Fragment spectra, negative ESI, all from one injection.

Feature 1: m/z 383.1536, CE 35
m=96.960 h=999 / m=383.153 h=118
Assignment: C19H27O6S-; most likely C19H28O6S as [M-H]-. No structure assigned. This scan alone may not settle the call. Elutes at 1.3 min.
Possible structures for C19H28O6S [M-H]- (probability): 3beta-sulfooxy-16alpha-hydroxy-androst-5-en-17-one, CC12CCC3C(CC=C4CC(OS(=O)(=O)O)CCC43C)C1CC(O)C2=O: 0.18 | CC12CCC3C(C(O)C=C4CC(OS(=O)(=O)O)CCC43C)C1CCC2=O: 0.07 | CC12CCC3C(CC=C4CC(O)(OS(=O)(=O)O)CCC43C)C1CCC2=O: 0.03 | 11-ketoetiocholanolone sulfate, CC12CC(=O)C3C(CCC4CC(OS(=O)(=O)O)CCC43C)C1CCC2=O: 0.03 | 19-hydroxy-17-oxoandrost-5-en-3-yl sulfuric acid, CC12CCC3C(CC=C4CC(OS(=O)(=O)O)CCC43CO)C1CCC2=O: 0.03 | other: 0.66

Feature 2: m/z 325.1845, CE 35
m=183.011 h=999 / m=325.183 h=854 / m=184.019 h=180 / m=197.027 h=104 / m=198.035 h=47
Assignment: Tentatively 4-dodecan-6-ylbenzenesulfonic acid, CCCCCCC(CCCCC)c1ccc(S(=O)(=O)O)cc1 or a related isomer (C18H30O3S, [M-H]-). Class: Benzene and substituted derivatives. Elutes at 1.3 min.
Possible structures for C18H30O3S [M-H]- (probability): 4-dodecan-3-ylbenzenesulfonic acid, CCCCCCCCCC(CC)c1ccc(S(=O)(=O)O)cc1: 0.30 | 4-dodecan-2-ylbenzenesulfonic acid, CCCCCCCCCCC(C)c1ccc(S(=O)(=O)O)cc1: 0.09 | 4-dodecan-6-ylbenzenesulfonic acid, CCCCCCC(CCCCC)c1ccc(S(=O)(=O)O)cc1: 0.03 | 4-(4,6,8-trimethylnonan-3-yl)benzenesulfonic acid, CCC(c1ccc(S(=O)(=O)O)cc1)C(C)CC(C)CC(C)C: 0.03 | other: 0.55

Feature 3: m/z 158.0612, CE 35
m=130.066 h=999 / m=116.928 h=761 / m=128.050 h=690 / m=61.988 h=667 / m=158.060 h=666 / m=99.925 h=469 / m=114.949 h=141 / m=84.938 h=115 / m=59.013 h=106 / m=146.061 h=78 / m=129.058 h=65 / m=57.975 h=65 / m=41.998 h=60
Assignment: Ion formula C10H8NO-; adduct and structure open. Elutes at 1.3 min.

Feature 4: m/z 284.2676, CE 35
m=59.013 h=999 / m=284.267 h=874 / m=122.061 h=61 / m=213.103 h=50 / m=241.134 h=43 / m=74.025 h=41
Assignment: C18H35O2-; most likely C18H36O2 as [M-H]-. No structure assigned. What was isolated is the M+1 isotope of that ion. Elutes at 1.3 min.

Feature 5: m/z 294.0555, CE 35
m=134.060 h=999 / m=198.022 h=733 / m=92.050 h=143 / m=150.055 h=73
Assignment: Tentatively Acetyl-sulfamethoxazole, CC(=O)Nc1ccc(S(=O)(=O)Nc2cc(C)on2)cc1 (C12H13N3O4S, [M-H]-). Class: Benzene and substituted derivatives. Elutes at 1.3 min.
Possible structures for C12H13N3O4S [M-H]- (probability): Acetyl-sulfamethoxazole, CC(=O)Nc1ccc(S(=O)(=O)Nc2cc(C)on2)cc1: 0.53 | other: 0.47

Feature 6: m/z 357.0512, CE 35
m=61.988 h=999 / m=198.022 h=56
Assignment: Best ion formula, uncertain: C12H13N4O7S-. Elutes at 1.3 min.

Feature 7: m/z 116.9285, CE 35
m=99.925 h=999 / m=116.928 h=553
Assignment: Reads as inorganic or metal-containing ion. This scan alone may not settle the call. Elutes at 1.3 min.

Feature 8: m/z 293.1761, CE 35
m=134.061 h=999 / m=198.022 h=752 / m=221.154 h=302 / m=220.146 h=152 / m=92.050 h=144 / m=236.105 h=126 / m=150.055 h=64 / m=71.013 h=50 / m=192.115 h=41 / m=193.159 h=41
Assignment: Best ion formula, uncertain: C17H25O4-. Much of the strong signal is not assigned to this ion. Elutes at 1.4 min.

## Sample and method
Organism: Homo sapiens
MS platform: Thermo Orbitrap Fusion Lumos Tribrid
Study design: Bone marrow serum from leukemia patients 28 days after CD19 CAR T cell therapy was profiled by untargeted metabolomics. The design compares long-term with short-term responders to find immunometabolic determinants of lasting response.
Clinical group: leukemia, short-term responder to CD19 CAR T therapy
Material: bone marrow serum
Method: HILIC negative
Time: day 28 after CAR T infusion
Treatment: CD19 CAR T cell therapy
Study: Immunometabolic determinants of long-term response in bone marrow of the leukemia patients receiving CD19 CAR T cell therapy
